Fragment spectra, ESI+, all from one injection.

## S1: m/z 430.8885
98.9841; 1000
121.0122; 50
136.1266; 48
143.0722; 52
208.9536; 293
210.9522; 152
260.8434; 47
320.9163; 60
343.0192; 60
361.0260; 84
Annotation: Likely inorganic or metal-containing ion. Confidence 0.80. It comes off at 0.3 min.

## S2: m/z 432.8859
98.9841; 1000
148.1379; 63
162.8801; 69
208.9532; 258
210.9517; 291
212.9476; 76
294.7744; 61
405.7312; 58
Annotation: Likely inorganic or metal-containing ion. Confidence 0.80. It comes off at 0.4 min.

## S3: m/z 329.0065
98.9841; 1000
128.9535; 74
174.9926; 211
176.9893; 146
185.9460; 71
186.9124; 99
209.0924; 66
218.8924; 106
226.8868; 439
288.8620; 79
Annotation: Likely inorganic or metal-containing ion. Confidence 0.80. It comes off at 0.5 min.

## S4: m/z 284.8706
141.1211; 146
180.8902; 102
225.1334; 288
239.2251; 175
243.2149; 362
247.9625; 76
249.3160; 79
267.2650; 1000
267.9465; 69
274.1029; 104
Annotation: Likely inorganic or metal-containing ion. This scan alone may not settle the call. Confidence 0.78. It comes off at 1.4 min.

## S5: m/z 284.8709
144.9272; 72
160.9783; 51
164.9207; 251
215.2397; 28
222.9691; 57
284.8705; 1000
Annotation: Likely inorganic or metal-containing ion. Confidence 0.65. It comes off at 2.4 min.

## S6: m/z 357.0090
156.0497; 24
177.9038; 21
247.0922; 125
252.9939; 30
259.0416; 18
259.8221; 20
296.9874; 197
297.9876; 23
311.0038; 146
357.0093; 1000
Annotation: Neutral losses: CH2O2 to 311.0038, C2H4O2 to 296.9874. It comes off at 2.5 min.

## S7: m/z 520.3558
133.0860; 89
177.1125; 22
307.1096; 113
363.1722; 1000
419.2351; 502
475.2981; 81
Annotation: Likely formula C30H47O4P ([M+NH4]+, ion C30H51NO4P+). Confidence 0.75. It comes off at 2.8 min.
Structure candidates for C30H47O4P [M+NH4]+, most likely first: bis(2,4-ditert-butylphenyl) ethyl phosphate, CCOP(=O)(Oc1ccc(C(C)(C)C)cc1C(C)(C)C)Oc1ccc(C(C)(C)C)cc1C(C)(C)C (37%); other (63%)
Peaks: m/z 307.1096 C16H20O4P+; m/z 363.1722 C20H28O4P+ (C10H23N lost); m/z 419.2351 C24H36O4P+ (C6H15N lost); m/z 475.2981 C28H44O4P+ (C2H7N lost)

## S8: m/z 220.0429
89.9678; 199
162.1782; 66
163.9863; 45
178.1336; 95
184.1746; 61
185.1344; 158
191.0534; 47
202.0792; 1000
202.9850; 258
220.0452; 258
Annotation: Ion formula probably C11H10NO2S+. This scan alone may not settle the call. Much of the strong signal is not assigned to this ion. It comes off at 2.9 min.

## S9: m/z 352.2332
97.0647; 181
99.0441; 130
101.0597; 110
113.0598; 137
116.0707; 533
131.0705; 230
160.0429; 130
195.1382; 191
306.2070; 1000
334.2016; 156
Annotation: Composition C16H34NO7+; not identified further. This scan alone may not settle the call. It comes off at 3.0 min.

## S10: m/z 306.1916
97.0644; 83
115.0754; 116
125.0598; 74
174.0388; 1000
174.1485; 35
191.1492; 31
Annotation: Small ions: 115.0754 C6H11O2+. It comes off at 3.0 min.

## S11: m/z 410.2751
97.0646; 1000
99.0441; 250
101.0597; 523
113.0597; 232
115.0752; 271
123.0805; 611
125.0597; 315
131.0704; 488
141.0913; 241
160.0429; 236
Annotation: Likely formula C19H36O8 ([M+NH4]+, ion C19H40NO8+). Confidence 0.88. It comes off at 3.0 min.
Peaks: m/z 97.0646 C6H9O+; m/z 99.0441 C5H7O2+; m/z 101.0597 C5H9O2+; m/z 113.0597 C6H9O2+; m/z 115.0752 C6H11O2+; m/z 123.0805 C8H11O+; m/z 125.0597 C7H9O2+; m/z 131.0704 C6H11O3+; m/z 141.0913 C8H13O2+

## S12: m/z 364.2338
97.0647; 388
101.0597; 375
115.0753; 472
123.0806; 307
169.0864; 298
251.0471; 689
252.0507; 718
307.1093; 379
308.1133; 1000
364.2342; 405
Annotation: Ion formula probably C17H34NO7+. Confidence 0.56. It comes off at 3.0 min.
Peaks: m/z 97.0647 C6H9O+; m/z 101.0597 C5H9O2+; m/z 115.0753 C6H11O2+; m/z 123.0806 C8H11O+; m/z 169.0864 C9H13O3+ (C8H21NO4 lost); m/z 364.2342 C17H34NO7+ precursor

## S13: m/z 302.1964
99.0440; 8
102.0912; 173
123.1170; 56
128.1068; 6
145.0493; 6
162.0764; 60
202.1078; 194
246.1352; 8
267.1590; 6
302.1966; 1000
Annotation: Tentatively CC1(C)CC(OC(=O)CCC(=O)O)CC(C)(C)N1CCO or a related isomer (C15H27NO5, [M+H]+). Confidence 0.50. It comes off at 3.1 min.
Structure candidates for C15H27NO5 [M+H]+, most likely first: CC1(C)CC(O)CC(C)(C)N1CCOC(=O)CCC(=O)O (30%); CC1(C)CC(OC(=O)CCC(=O)O)CC(C)(C)N1CCO (30%); other (40%)
Peaks: m/z 99.0440 C5H7O2+; m/z 102.0912 C5H12NO+; m/z 123.1170 C9H15+ (C6H13NO5 lost); m/z 162.0764 C6H12NO4+ (C9H16O lost); m/z 202.1078 C9H16NO4+ (C6H12O lost); m/z 302.1966 C15H28NO5+ precursor

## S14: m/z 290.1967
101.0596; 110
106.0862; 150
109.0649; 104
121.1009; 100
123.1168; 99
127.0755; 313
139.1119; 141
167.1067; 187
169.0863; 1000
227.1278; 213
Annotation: Likely formula C14H24O5 ([M+NH4]+, ion C14H28NO5+). It comes off at 3.2 min.

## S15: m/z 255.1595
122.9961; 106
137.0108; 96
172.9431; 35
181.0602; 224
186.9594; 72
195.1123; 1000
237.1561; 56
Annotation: Composition C14H23O4+; not identified further. This scan alone may not settle the call. Much of the strong signal is not assigned to this ion. It comes off at 3.3 min.

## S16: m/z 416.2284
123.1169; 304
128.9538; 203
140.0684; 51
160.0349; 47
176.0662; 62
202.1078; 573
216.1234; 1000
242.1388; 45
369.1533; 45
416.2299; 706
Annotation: Ion formula probably C20H34NO8+. Confidence 0.51. It comes off at 3.3 min.
Peaks: m/z 123.1169 C9H15+; m/z 202.1078 C9H16NO4+; m/z 216.1234 C10H18NO4+; m/z 242.1388 C12H20NO4+ (C8H14O4 lost); m/z 416.2299 C20H34NO8+ precursor

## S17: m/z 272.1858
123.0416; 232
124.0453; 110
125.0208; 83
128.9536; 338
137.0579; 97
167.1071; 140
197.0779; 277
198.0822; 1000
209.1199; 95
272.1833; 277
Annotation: Ion formula probably C14H26NO4+. This scan alone may not settle the call. It comes off at 3.4 min.

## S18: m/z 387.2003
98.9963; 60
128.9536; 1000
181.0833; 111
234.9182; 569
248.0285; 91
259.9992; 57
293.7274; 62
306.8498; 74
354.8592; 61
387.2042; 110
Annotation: Ion formula probably C17H32NaO8+. This scan alone may not settle the call. Much of the strong signal is not assigned to this ion. It comes off at 3.5 min.

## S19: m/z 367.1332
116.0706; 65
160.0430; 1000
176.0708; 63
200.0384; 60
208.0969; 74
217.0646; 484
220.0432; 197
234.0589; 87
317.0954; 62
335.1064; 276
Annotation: Likely COC(=O)C(NC(=O)Cc1ccccc1)C1NC(C(=O)O)C(C)(C)S1 (C17H22N2O5S, [M+H]+). Class: Carboxylic acids and derivatives. Confidence 0.72. It comes off at 3.6 min.
Structure candidates for C17H22N2O5S [M+H]+, most likely first: COC(=O)C(NC(=O)Cc1ccccc1)C1NC(C(=O)O)C(C)(C)S1 (72%); other (28%)
Peaks: m/z 116.0706 C5H10NO2+; m/z 160.0430 C6H10NO2S+ from *C1NC(C(=O)O)C(C)(C)S1; m/z 176.0708 C10H10NO2+ (C7H13NO3S lost); m/z 200.0384 C8H10NO3S+ (C9H13NO2 lost); m/z 208.0969 C11H14NO3+ from *C(NC(=O)Cc1ccccc1)C(=O)OC; m/z 220.0432 C11H10NO2S+ (C6H13NO3 lost); m/z 234.0589 C12H12NO2S+ (C5H11NO3 lost); m/z 317.0954 C16H17N2O3S+ (CH6O2 lost); m/z 335.1064 C16H19N2O4S+ (CH4O lost)

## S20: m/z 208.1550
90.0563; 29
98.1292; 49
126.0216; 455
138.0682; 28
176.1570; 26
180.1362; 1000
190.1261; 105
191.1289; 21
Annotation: Ion formula probably C9H22NO4+. This scan alone may not settle the call. It comes off at 3.8 min.

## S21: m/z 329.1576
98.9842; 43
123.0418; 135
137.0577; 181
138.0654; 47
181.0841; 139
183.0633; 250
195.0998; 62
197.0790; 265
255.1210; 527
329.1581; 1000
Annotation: Candidate ion formulas, none certain: C14H26NaO7+ 0.19. It comes off at 4.0 min.

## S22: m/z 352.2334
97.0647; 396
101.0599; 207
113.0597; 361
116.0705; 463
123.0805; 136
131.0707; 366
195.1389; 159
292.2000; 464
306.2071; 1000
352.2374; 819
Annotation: Small ions: 131.0707 C6H11O3+, 123.0805 C8H11O+, 116.0705 C5H10NO2+, 113.0597 C6H9O2+, 101.0599 C5H9O2+, 97.0647 C6H9O+. It comes off at 4.0 min.

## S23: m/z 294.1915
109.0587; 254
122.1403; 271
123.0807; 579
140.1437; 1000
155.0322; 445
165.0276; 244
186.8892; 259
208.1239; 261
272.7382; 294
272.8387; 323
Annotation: Small ions: 140.1437 C9H18N+. It comes off at 4.1 min.

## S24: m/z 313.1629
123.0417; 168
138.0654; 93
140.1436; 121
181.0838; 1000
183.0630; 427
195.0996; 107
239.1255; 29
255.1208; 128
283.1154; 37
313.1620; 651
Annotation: Likely formula C14H26O6 ([M+Na]+, ion C14H26NaO6+). Confidence 0.88. It comes off at 4.1 min.
Peaks: m/z 123.0417 C5H8NaO2+ (C9H18O4 lost); m/z 181.0838 C8H14NaO3+ (C6H12O3 lost); m/z 183.0630 C7H12NaO4+ (C7H14O2 lost); m/z 195.0996 C9H16NaO3+ (C5H10O3 lost); m/z 255.1208 C11H20NaO5+ (C3H6O lost); m/z 313.1620 C14H26NaO6+ precursor

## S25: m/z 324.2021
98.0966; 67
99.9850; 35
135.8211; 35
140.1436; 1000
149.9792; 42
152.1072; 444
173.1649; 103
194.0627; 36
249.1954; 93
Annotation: Small ions: 173.1649 C9H21N2O+, 140.1436 C9H18N+, 98.0966 C6H12N+. Candidate ion formulas, none certain: C14H30NO7+ 0.48. It comes off at 4.2 min.

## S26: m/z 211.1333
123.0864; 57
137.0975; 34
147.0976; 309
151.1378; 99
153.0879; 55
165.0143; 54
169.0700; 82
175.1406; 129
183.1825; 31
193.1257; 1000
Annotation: Composition C12H19O3+; not identified further. This scan alone may not settle the call. It comes off at 4.2 min.

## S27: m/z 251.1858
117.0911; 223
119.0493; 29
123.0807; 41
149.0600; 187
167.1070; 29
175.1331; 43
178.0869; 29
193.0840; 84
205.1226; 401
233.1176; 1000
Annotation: Ion formula probably C12H27O5+. Much of the strong signal is not assigned to this ion. It comes off at 4.3 min.

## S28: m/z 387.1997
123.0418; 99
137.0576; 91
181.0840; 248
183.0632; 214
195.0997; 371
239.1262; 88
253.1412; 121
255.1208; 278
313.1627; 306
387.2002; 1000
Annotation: Likely formula C17H32O8 ([M+Na]+, ion C17H32NaO8+). Confidence 0.86. It comes off at 4.4 min.
Peaks: m/z 123.0418 C5H8NaO2+; m/z 137.0576 C6H10NaO2+; m/z 181.0840 C8H14NaO3+; m/z 183.0632 C7H12NaO4+; m/z 195.0997 C9H16NaO3+ (C8H16O5 lost); m/z 239.1262 C11H20NaO4+ (C6H12O4 lost); m/z 253.1412 C12H22NaO4+ (C5H10O4 lost); m/z 255.1208 C11H20NaO5+ (C6H12O3 lost); m/z 313.1627 C14H26NaO6+ (C3H6O2 lost); m/z 387.2002 C17H32NaO8+ precursor

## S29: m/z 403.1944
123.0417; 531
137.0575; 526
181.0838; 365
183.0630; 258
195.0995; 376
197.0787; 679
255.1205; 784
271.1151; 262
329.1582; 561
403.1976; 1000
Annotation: Not annotated. It comes off at 4.5 min.

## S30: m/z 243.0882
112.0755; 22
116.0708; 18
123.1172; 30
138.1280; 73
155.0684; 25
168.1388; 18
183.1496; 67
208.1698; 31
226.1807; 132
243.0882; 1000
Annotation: Small ions: 138.1280 C9H16N+, 123.1172 C9H15+, 116.0708 C5H10NO2+. It comes off at 4.5 min.

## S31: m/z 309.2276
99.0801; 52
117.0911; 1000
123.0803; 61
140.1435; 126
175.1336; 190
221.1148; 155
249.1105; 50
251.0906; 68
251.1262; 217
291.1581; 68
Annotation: Tentatively PPG (5), CC(O)COC(C)COC(C)COC(C)COC(C)CO or a related isomer (C15H32O6, [M+H]+). Class: Organooxygen compounds. Confidence 0.52. It comes off at 4.6 min.
Structure candidates for C15H32O6 [M+H]+, most likely first: PPG (5), CC(O)COC(C)COC(C)COC(C)COC(C)CO (14%); OCCCOCCCOCCCOCCCOCCCO (11%); COC(C)COCC(C)OCCOC(C)COCC(C)O (4%); other (71%)
Peaks: m/z 99.0801 C6H11O+; m/z 117.0911 C6H13O2+ (C9H20O4 lost); m/z 123.0803 C8H11O+ (C7H22O5 lost); m/z 175.1336 C9H19O3+ (C6H14O3 lost)

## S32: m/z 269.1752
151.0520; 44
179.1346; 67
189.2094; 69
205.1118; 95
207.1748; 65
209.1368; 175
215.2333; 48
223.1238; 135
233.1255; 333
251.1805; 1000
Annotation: Composition C15H25O4+; not identified further. This scan alone may not settle the call. Much of the strong signal is not assigned to this ion. It comes off at 4.9 min.

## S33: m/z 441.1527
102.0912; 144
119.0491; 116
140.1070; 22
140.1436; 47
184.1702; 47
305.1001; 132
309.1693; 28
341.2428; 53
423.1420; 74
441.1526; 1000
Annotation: Ion formula probably C22H26NaO8+. It comes off at 4.9 min.

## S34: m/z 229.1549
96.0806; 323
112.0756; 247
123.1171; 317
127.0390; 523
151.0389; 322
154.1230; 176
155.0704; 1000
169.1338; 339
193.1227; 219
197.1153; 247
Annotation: Likely formula C11H20N2O3 ([M+H]+, ion C11H21N2O3+). This scan alone may not settle the call. Confidence 0.81. It comes off at 5.0 min.
Peaks: m/z 96.0806 C6H10N+ (C5H11NO3 lost); m/z 112.0756 C6H10NO+ (C5H11NO2 lost); m/z 123.1171 C9H15+ (C2H6N2O3 lost); m/z 127.0390 C6H7O3+ (C5H14N2 lost); m/z 154.1230 C9H16NO+ (C2H5NO2 lost); m/z 155.0704 C8H11O3+ (C3H10N2 lost); m/z 169.1338 C9H17N2O+ (C2H4O2 lost)

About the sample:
Sample origin: Homo sapiens
Instrument: LTQ Orbitrap Velos
Study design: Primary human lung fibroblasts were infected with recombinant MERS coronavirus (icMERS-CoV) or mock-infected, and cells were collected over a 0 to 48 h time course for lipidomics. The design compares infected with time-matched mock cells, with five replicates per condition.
Sample metadata: material: primary lung fibroblasts; time: 48 h; method: lipidomics LC-MS/MS, positive mode, HSS T3, LTQ Orbitrap Velos; treatment: icMERS-CoV infection
Study: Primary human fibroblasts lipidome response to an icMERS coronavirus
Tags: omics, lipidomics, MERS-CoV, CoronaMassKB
